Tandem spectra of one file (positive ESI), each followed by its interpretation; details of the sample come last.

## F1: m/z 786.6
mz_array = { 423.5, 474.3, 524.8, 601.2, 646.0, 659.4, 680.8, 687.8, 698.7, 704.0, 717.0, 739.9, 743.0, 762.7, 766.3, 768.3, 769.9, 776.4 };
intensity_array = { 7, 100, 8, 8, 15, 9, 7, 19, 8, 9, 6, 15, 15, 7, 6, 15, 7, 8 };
Tentative composition C44H85NO8P+. Observed at 44.3 min.

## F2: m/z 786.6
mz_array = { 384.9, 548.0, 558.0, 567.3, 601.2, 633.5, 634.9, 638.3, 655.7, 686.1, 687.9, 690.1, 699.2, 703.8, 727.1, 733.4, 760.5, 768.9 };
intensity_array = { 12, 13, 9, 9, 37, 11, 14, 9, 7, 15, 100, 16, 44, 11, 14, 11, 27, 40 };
Tentative composition C44H85NO8P+. Observed at 55.0 min.

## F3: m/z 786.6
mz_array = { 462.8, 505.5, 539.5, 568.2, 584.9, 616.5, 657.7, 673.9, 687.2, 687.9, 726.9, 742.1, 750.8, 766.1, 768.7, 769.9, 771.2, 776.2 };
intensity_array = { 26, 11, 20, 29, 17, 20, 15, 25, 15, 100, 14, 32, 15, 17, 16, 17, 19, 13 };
Tentative composition C44H85NO8P+. Observed at 55.9 min.

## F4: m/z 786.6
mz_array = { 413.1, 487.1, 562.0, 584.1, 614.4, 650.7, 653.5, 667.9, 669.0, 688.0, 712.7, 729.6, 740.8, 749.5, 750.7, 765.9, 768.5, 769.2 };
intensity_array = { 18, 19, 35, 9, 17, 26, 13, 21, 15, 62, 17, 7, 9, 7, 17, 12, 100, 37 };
Tentative composition C44H85NO8P+. Observed at 62.2 min.

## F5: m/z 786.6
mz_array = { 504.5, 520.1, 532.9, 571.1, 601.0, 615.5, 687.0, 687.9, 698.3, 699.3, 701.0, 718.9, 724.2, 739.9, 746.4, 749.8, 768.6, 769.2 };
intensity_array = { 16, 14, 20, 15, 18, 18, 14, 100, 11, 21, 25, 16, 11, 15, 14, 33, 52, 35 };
Tentative composition C44H85NO8P+. Observed at 64.8 min.

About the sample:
Sample origin: Homo sapiens
Preparation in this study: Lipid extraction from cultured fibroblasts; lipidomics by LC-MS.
Sample metadata: material: fibroblast cells; genotype: PEX11 knockdown; treatment: mock infection
Project: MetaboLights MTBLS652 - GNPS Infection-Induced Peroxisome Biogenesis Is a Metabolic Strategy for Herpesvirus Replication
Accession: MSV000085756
